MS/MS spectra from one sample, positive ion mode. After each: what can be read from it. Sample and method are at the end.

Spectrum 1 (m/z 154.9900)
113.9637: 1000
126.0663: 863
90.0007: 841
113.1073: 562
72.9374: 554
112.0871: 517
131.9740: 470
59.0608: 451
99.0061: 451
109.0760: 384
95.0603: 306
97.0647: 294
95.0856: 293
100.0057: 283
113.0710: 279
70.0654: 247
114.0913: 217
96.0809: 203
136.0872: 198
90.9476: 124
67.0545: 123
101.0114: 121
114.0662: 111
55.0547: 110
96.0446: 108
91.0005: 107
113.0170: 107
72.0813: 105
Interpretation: Probably not a sample metabolite as such: iron adduct ion, FeC4H7N2O+. Retention time: 5.7 min.

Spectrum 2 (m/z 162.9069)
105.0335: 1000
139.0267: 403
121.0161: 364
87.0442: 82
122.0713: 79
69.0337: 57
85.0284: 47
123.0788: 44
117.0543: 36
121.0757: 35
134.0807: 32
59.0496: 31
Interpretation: No annotation. Retention time: 5.7 min.

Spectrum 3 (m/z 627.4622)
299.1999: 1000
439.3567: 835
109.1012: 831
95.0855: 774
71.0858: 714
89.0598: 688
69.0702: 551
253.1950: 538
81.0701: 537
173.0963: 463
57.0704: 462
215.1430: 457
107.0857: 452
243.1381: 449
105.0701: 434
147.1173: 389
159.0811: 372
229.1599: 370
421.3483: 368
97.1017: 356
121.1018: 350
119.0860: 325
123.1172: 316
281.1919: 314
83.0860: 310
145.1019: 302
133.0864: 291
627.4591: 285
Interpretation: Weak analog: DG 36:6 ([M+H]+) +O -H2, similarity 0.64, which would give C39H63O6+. Low-mass fragments fit 147.1173 C11H15+, 133.0864 C6H13O3+, 123.1172 C9H15+, 119.0860 C9H11+, 109.1012 C8H13+, 107.0857 C8H11+, 105.0701 C8H9+, 97.1017 C7H13+, 95.0855 C7H11+, 89.0598 C4H9O2+, 83.0860 C6H11+, 81.0701 C6H9+, 71.0858 C5H11+, 69.0702 C5H9+, 57.0704 C4H9+. Commonly read as 133.0864 (polyethylene glycol unit), 89.0598 (polyethylene glycol unit), though other structures fit. Retention time: 5.8 min.

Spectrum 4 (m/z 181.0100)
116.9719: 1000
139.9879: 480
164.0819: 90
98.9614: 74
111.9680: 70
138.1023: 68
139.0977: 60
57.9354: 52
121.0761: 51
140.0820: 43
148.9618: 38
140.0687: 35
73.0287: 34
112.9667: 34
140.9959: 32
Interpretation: Likely inorganic or metal-containing ion. A better scan would help confirm this. Retention time: 5.8 min.

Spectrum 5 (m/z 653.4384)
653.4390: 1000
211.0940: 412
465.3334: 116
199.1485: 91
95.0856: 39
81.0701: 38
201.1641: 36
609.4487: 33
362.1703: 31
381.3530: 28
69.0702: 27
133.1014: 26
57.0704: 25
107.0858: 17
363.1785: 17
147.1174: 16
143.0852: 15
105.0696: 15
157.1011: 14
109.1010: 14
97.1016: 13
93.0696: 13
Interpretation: Likely formula C38H62O7 ([M+Na]+, ion C38H62NaO7+). Another ion of the same compound would help confirm this. Retention time: 5.7 min.
Annotated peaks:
57.0704 = C4H9+
69.0702 = C5H9+
81.0701 = C6H9+
95.0856 = C7H11+
107.0858 = C8H11+
133.1014 = C10H13+
199.1485 = C15H19+
201.1641 = C15H21+
211.0940 = C9H16NaO4+
363.1785 = C18H28NaO6+
465.3334 = C29H46NaO3+
609.4487 = C37H62NaO5+ (loss of CO2)
653.4390 = C38H62NaO7+ precursor

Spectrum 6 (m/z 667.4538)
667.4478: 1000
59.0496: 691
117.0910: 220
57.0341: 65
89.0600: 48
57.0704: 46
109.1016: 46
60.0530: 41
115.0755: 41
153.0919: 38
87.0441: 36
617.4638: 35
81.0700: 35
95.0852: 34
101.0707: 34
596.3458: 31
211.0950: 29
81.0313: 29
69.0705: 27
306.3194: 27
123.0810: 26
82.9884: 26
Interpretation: Low-mass fragments fit 117.0910 C6H13O2+, 115.0755 C6H11O2+, 109.1016 C8H13+, 89.0600 C4H9O2+, 87.0441 C4H7O2+, 81.0700 C6H9+, 59.0496 C3H7O+, 57.0704 C4H9+, 57.0341 C3H5O+. Retention time: 5.8 min.

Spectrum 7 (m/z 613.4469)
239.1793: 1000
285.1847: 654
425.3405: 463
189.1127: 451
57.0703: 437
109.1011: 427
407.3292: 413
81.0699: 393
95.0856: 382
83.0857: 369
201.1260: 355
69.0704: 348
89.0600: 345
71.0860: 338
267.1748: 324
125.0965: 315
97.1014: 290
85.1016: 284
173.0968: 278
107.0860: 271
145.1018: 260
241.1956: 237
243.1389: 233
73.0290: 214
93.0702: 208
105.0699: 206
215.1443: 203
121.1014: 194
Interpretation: Best ion formula, uncertain: C38H61O6+. Another ion of the same compound would help confirm this. Retention time: 5.7 min.
Annotated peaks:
57.0703 = C4H9+
69.0704 = C5H9+
71.0860 = C5H11+
73.0290 = C3H5O2+
81.0699 = C6H9+
83.0857 = C6H11+
85.1016 = C6H13+
93.0702 = C7H9+
95.0856 = C7H11+
97.1014 = C7H13+
105.0699 = C8H9+
107.0860 = C8H11+
109.1011 = C8H13+
121.1014 = C9H13+
125.0965 = C8H13O+
145.1018 = C11H13+
173.0968 = C12H13O+
189.1127 = C9H17O4+
239.1793 = C18H23+
241.1956 = C18H25+
267.1748 = C19H23O+
285.1847 = C19H25O2+
407.3292 = C29H43O+
425.3405 = C29H45O2+

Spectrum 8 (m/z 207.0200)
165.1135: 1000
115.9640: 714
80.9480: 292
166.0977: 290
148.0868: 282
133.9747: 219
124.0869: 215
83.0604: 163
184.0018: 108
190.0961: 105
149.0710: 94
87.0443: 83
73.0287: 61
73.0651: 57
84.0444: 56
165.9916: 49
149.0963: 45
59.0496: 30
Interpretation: Unassigned. Retention time: 5.7 min.

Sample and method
Source given for the study: environmental samples
Instrument: Q Exactive
Preparation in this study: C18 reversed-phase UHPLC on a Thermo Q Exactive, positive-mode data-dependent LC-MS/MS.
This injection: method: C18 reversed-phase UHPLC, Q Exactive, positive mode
Dataset: EMP 500 Metabolomics
MassIVE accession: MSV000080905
